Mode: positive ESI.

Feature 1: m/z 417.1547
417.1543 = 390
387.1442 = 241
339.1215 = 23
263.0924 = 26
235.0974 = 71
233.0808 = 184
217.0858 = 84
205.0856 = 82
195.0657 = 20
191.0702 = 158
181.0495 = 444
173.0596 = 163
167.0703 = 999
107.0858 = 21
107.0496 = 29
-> Tentatively Ciwujiatone, COc1cc(C(=O)C2COC(c3cc(OC)c(O)c(OC)c3)C2CO)cc(OC)c1O (C22H26O9, [M+H-H2O]+). Likely class: Furanoid lignans. (p = 0.59). Retention 346 s.
Peaks: m/z 417.1543 C22H25O8+ precursor; m/z 387.1442 C21H23O7+ loss of CH2O; m/z 235.0974 C13H15O4+; m/z 233.0808 C13H13O4+; m/z 217.0858 C13H13O3+; m/z 205.0856 C12H13O3+; m/z 191.0702 C11H11O3+; m/z 181.0495 C9H9O4+; m/z 173.0596 C11H9O2+; m/z 167.0703 C9H11O3+
Ranked candidates for C22H26O9 [M+H-H2O]+: Ciwujiatone, COc1cc(C(=O)C2COC(c3cc(OC)c(O)c(OC)c3)C2CO)cc(OC)c1O, p=59%; COc1cc(C2OCC3C2COC3(O)c2cc(OC)c(O)c(OC)c2)cc(OC)c1O (in silico), p=3%; not listed, p=38%

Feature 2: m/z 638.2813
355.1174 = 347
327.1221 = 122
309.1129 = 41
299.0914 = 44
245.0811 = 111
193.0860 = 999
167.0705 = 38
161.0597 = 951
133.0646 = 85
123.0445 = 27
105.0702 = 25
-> Ion formula probably C31H44NO13+. (p = 0.81). Retention 346 s.
Peaks: m/z 355.1174 C20H19O6+; m/z 327.1221 C19H19O5+; m/z 309.1129 C19H17O4+; m/z 299.0914 C17H15O5+; m/z 245.0811 C14H13O4+; m/z 193.0860 C11H13O3+; m/z 161.0597 C10H9O2+; m/z 133.0646 C9H9O+

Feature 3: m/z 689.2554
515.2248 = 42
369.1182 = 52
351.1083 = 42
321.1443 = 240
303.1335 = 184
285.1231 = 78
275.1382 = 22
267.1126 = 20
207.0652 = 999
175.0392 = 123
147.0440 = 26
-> Formula candidates: C33H41N2O14+ (100% of fragment height). Retention 347 s.

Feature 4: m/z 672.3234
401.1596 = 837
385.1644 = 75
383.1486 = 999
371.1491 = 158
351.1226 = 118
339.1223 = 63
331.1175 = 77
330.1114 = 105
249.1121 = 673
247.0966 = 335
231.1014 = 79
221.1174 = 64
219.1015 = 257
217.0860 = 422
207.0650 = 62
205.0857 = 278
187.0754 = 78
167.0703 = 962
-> C32H50NO14+; most likely C32H46O14 as [M+NH4]+. No structure assigned. Likely class: Lignan glycosides. (p = 0.95). Retention 348 s.
Peaks: m/z 351.1226 C21H19O5+; m/z 339.1223 C20H19O5+; m/z 331.1175 C18H19O6+; m/z 330.1114 C21H16NO3+; m/z 249.1121 C14H17O4+; m/z 247.0966 C14H15O4+; m/z 231.1014 C14H15O3+; m/z 221.1174 C13H17O3+; m/z 219.1015 C13H15O3+; m/z 217.0860 C13H13O3+; m/z 207.0650 C11H11O4+; m/z 205.0857 C12H13O3+; m/z 187.0754 C12H11O2+; m/z 167.0703 C9H11O3+

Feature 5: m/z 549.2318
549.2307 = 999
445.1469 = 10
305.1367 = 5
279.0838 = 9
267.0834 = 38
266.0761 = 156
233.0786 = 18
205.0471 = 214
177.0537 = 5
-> Ion formula probably C26H38NaO11+. (p = 0.52). Retention 348 s.
Peaks: m/z 549.2307 C26H38NaO11+ precursor; m/z 445.1469 C21H26NaO9+; m/z 279.0838 C12H16NaO6+; m/z 267.0834 C11H16NaO6+; m/z 266.0761 C11H15NaO6+•; m/z 233.0786 C11H14NaO4+; m/z 205.0471 C9H10NaO4+

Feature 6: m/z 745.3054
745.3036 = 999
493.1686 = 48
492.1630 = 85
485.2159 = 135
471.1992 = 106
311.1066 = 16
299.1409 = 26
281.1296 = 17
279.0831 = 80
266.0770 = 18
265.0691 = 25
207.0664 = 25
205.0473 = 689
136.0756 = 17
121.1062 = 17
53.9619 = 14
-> Formula candidates: C36H50NaO15+ (89% of fragment height). Retention 348 s.

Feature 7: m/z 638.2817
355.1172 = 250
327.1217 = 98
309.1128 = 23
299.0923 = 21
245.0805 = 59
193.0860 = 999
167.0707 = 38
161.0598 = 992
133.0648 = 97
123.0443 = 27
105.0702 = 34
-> Ion formula probably C31H44NO13+. (p = 0.81). Retention 349 s.
Peaks: m/z 355.1172 C20H19O6+; m/z 327.1217 C19H19O5+; m/z 245.0805 C14H13O4+; m/z 193.0860 C11H13O3+; m/z 161.0598 C10H9O2+; m/z 133.0648 C9H9O+

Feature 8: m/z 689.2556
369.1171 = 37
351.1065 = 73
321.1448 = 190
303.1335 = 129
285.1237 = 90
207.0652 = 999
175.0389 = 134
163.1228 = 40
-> Formula candidates: C33H41N2O14+ (95% of fragment height). Retention 349 s.

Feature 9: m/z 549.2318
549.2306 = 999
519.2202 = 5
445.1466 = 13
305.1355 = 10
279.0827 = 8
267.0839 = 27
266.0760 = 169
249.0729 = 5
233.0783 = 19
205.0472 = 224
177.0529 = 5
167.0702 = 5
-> Ion formula probably C26H38NaO11+. (p = 0.52). Retention 349 s.
Peaks: m/z 549.2306 C26H38NaO11+ precursor; m/z 445.1466 C21H26NaO9+; m/z 305.1355 C15H22NaO5+; m/z 267.0839 C11H16NaO6+; m/z 266.0760 C11H15NaO6+•; m/z 233.0783 C11H14NaO4+; m/z 205.0472 C9H10NaO4+

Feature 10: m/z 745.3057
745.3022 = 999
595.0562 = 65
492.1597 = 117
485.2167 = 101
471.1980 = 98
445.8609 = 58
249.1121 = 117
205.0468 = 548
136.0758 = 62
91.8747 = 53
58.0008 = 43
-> Formula candidates: C33H49N2O17+ (71% of fragment height). Retention 349 s.

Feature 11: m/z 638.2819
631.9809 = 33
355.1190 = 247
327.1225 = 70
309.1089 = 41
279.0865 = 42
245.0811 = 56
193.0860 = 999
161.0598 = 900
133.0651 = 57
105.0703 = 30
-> Ion formula probably C31H44NO13+. (p = 0.81). Retention 350 s.
Peaks: m/z 355.1190 C20H19O6+; m/z 327.1225 C19H19O5+; m/z 279.0865 C14H15O6+; m/z 245.0811 C14H13O4+; m/z 193.0860 C11H13O3+; m/z 161.0598 C10H9O2+; m/z 133.0651 C9H9O+

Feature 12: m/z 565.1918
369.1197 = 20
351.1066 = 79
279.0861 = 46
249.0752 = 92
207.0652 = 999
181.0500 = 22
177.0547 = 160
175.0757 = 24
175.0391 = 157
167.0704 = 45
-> C27H33O13+; most likely C27H32O13 as [M+H]+. No structure assigned. (p = 0.88). Retention 350 s.
Peaks: m/z 351.1066 C17H19O8+; m/z 279.0861 C14H15O6+; m/z 249.0752 C13H13O5+; m/z 207.0652 C11H11O4+; m/z 177.0547 C10H9O3+; m/z 175.0391 C10H7O3+; m/z 167.0704 C9H11O3+

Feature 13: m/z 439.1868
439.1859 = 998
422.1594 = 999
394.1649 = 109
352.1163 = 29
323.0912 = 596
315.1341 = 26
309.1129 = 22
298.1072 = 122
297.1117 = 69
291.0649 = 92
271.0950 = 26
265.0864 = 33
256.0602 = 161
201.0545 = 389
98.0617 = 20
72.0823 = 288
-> C24H27N2O6+; most likely C24H26N2O6 as [M+H]+. No structure assigned. (p = 0.84). Retention 354 s.
Peaks: m/z 439.1859 C24H27N2O6+ precursor; m/z 422.1594 C24H24NO6+ loss of NH3; m/z 394.1649 C23H24NO5+ loss of CH3NO; m/z 323.0912 C19H15O5+; m/z 298.1072 C17H16NO4+; m/z 297.1117 C18H17O4+; m/z 291.0649 C18H11O4+; m/z 256.0602 C14H10NO4+; m/z 201.0545 C12H9O3+

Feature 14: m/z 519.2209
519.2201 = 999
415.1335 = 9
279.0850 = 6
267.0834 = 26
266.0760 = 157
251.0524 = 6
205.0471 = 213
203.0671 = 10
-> Ion formula probably C25H36NaO10+. This ion alone may not settle the call. (p = 0.76). Retention 355 s.
Peaks: m/z 519.2201 C25H36NaO10+ precursor; m/z 267.0834 C11H16NaO6+; m/z 266.0760 C11H15NaO6+•; m/z 205.0471 C9H10NaO4+; m/z 203.0671 C10H12NaO3+

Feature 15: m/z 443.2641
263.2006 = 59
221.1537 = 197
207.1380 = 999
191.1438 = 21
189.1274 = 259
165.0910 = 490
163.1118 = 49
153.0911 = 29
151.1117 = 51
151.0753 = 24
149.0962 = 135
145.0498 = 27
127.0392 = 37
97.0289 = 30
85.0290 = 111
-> Ion formula probably C23H39O8+. A better scan would help confirm this. (p = 0.81). Retention 356 s.
Peaks: m/z 263.2006 C17H27O2+; m/z 221.1537 C14H21O2+; m/z 207.1380 C13H19O2+; m/z 189.1274 C13H17O+; m/z 165.0910 C10H13O2+; m/z 163.1118 C11H15O+; m/z 151.1117 C10H15O+; m/z 149.0962 C10H13O+; m/z 85.0290 C4H5O2+

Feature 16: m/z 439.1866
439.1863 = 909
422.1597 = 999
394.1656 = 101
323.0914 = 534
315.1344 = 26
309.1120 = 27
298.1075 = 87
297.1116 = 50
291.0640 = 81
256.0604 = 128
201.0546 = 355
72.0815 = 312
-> C24H27N2O6+; most likely C24H26N2O6 as [M+H]+. No structure assigned. (p = 0.84). Retention 356 s.
Peaks: m/z 439.1863 C24H27N2O6+ precursor; m/z 422.1597 C24H24NO6+ loss of NH3; m/z 394.1656 C23H24NO5+ loss of CH3NO; m/z 323.0914 C19H15O5+; m/z 298.1075 C17H16NO4+; m/z 297.1116 C18H17O4+; m/z 291.0640 C18H11O4+; m/z 256.0604 C14H10NO4+; m/z 201.0546 C12H9O3+; m/z 72.0815 C4H10N+

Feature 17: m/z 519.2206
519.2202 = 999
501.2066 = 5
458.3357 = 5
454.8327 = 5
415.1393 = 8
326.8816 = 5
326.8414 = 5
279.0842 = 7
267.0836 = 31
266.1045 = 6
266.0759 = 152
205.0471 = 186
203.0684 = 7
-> Ion formula probably C25H36NaO10+. This ion alone may not settle the call. (p = 0.75). Retention 357 s.
Peaks: m/z 519.2202 C25H36NaO10+ precursor; m/z 267.0836 C11H16NaO6+; m/z 266.0759 C11H15NaO6+•; m/z 205.0471 C9H10NaO4+

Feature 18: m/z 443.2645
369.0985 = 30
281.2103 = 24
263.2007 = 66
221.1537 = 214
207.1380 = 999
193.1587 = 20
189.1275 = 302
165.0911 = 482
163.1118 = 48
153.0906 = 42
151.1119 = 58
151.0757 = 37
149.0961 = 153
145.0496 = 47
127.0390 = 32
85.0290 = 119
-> Ion formula probably C23H39O8+. A better scan would help confirm this. (p = 0.78). Retention 357 s.
Peaks: m/z 263.2007 C17H27O2+; m/z 221.1537 C14H21O2+; m/z 207.1380 C13H19O2+; m/z 189.1275 C13H17O+; m/z 165.0911 C10H13O2+; m/z 163.1118 C11H15O+; m/z 153.0906 C9H13O2+; m/z 151.1119 C10H15O+; m/z 149.0961 C10H13O+; m/z 145.0496 C6H9O4+; m/z 85.0290 C4H5O2+

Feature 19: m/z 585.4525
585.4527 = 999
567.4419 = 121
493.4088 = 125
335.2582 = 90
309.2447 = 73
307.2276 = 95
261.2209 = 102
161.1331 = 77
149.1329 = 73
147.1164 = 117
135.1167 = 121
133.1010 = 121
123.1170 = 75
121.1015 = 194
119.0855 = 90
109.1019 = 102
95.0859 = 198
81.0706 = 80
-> C37H61O5+; most likely C37H60O5 as [M+H]+. No structure assigned. (p = 0.71). Retention 360 s.
Peaks: m/z 585.4527 C37H61O5+ precursor; m/z 567.4419 C37H59O4+ loss of H2O; m/z 335.2582 C21H35O3+; m/z 307.2276 C19H31O3+; m/z 261.2209 C18H29O+; m/z 161.1331 C12H17+; m/z 149.1329 C11H17+; m/z 147.1164 C11H15+; m/z 135.1167 C10H15+; m/z 133.1010 C10H13+; m/z 123.1170 C9H15+; m/z 121.1015 C9H13+; m/z 119.0855 C9H11+; m/z 109.1019 C8H13+; m/z 95.0859 C7H11+; m/z 81.0706 C6H9+

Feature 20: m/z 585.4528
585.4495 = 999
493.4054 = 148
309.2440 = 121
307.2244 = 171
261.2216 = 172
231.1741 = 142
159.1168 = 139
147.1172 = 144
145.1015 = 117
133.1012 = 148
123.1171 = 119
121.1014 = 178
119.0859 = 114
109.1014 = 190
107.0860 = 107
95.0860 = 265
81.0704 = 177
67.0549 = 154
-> Ion formula probably C37H61O5+. Retention 361 s.
Peaks: m/z 585.4495 C37H61O5+ precursor; m/z 493.4054 C34H53O2+ loss of C3H8O3; m/z 309.2440 C19H33O3+; m/z 261.2216 C18H29O+; m/z 231.1741 C16H23O+; m/z 159.1168 C12H15+; m/z 147.1172 C11H15+; m/z 145.1015 C11H13+; m/z 133.1012 C10H13+; m/z 123.1171 C9H15+; m/z 121.1014 C9H13+; m/z 119.0859 C9H11+; m/z 109.1014 C8H13+; m/z 107.0860 C8H11+; m/z 95.0860 C7H11+; m/z 81.0704 C6H9+; m/z 67.0549 C5H7+

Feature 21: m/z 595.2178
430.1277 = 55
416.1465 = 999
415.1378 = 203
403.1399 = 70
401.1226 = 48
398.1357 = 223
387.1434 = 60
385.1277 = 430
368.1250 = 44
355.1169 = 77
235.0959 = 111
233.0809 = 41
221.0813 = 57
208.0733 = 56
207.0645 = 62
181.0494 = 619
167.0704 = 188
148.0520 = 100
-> Formula candidates: C32H35O11+ (100% of fragment height). If right, neutral C32H34O11, [M+H]+. Under C32H35O11+: fragment formulas: 415.1378 C22H23O8+, 403.1399 C21H23O8+, 401.1226 C21H21O8+, 387.1434 C21H23O7+, 385.1277 C21H21O7+, 355.1169 C20H19O6+, 235.0959 C13H15O4+, 233.0809 C13H13O4+, 221.0813 C12H13O4+, 207.0645 C11H11O4+, 181.0494 C9H9O4+, 167.0704 C9H11O3+. Retention 361 s.

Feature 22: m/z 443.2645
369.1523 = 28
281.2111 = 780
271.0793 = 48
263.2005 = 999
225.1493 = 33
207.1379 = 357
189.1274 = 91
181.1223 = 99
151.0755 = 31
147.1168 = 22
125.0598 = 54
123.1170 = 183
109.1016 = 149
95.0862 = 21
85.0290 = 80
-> Ion formula probably C23H39O8+. (p = 0.86). Retention 362 s.
Peaks: m/z 281.2111 C17H29O3+; m/z 263.2005 C17H27O2+; m/z 207.1379 C13H19O2+; m/z 189.1274 C13H17O+; m/z 181.1223 C11H17O2+; m/z 125.0598 C7H9O2+; m/z 123.1170 C9H15+; m/z 109.1016 C8H13+; m/z 85.0290 C4H5O2+

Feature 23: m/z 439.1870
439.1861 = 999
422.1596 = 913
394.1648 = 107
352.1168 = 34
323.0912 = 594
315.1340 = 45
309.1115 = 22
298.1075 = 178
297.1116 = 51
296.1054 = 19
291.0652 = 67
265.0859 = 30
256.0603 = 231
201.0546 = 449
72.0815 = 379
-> C24H27N2O6+; most likely C24H26N2O6 as [M+H]+. No structure assigned. (p = 0.85). Retention 364 s.
Peaks: m/z 439.1861 C24H27N2O6+ precursor; m/z 422.1596 C24H24NO6+ loss of NH3; m/z 394.1648 C23H24NO5+ loss of CH3NO; m/z 323.0912 C19H15O5+; m/z 315.1340 C17H19N2O4+; m/z 298.1075 C17H16NO4+; m/z 297.1116 C18H17O4+; m/z 291.0652 C18H11O4+; m/z 256.0603 C14H10NO4+; m/z 201.0546 C12H9O3+; m/z 72.0815 C4H10N+

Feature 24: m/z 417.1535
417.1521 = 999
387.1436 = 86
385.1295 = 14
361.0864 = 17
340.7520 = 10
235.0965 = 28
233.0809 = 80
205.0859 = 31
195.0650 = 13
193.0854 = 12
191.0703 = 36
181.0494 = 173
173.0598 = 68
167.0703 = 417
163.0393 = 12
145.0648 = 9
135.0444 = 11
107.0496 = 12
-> Losses from the precursor: CH2O to 387.1436. Formula candidates: C22H25O8+ (86% of fragment height). Retention 365 s.

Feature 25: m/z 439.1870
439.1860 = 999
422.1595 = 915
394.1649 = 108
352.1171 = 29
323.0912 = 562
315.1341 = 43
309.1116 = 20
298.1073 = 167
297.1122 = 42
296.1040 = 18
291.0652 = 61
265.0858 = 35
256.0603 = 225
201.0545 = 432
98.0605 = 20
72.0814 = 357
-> C24H27N2O6+; most likely C24H26N2O6 as [M+H]+. No structure assigned. (p = 0.85). Retention 365 s.
Peaks: m/z 439.1860 C24H27N2O6+ precursor; m/z 422.1595 C24H24NO6+ loss of NH3; m/z 394.1649 C23H24NO5+ loss of CH3NO; m/z 323.0912 C19H15O5+; m/z 315.1341 C17H19N2O4+; m/z 298.1073 C17H16NO4+; m/z 297.1122 C18H17O4+; m/z 291.0652 C18H11O4+; m/z 256.0603 C14H10NO4+; m/z 201.0545 C12H9O3+; m/z 72.0814 C4H10N+

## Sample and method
Organism: Nandina domestica
Acquired on: Orbitrap Fusion
Setting: botanical garden, adult live plants
Material: leaf
Study: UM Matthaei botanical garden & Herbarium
Keywords: Plant peptides
